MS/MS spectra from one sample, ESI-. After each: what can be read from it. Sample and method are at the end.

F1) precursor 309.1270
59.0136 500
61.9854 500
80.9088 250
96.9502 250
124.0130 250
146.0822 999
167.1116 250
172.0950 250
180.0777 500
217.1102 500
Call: Low-mass fragments fit 146.0822 C6H12NO3-, 59.0136 C2H3O2-. Formula: undetermined. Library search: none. Observed at 4.6 min.

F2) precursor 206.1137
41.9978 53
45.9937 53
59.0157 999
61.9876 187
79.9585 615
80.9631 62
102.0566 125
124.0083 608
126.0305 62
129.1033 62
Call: Low-mass fragments fit 102.0566 C4H8NO2-. Formula: undetermined. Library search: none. Observed at 4.6 min.

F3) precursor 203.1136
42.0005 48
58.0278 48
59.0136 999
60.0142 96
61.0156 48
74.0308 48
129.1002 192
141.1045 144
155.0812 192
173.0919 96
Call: Formula candidates: C7H15N4O3- (53% of fragment height). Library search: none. Observed at 4.6 min.

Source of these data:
Sample origin: Haliotis discus hannai
Instrument: ABI Sciex 5600 TripleTOF
Preparation in this study: Hepatopancreas of three pooled abalones ground in liquid nitrogen, extracted with methanol:acetonitrile:water 2:2:1, dried and reconstituted; HILIC UHPLC (BEH Amide) on TripleTOF 6600, positive and negative mode.
Acclimation: 30 °C for 62 days
Method: negative ion mode, HILIC
Material: hepatopancreas
Treatment: 31 °C acute heat for 3 hours
This injection: heat exposure: group H exposure to 31°C for 3hours
Project: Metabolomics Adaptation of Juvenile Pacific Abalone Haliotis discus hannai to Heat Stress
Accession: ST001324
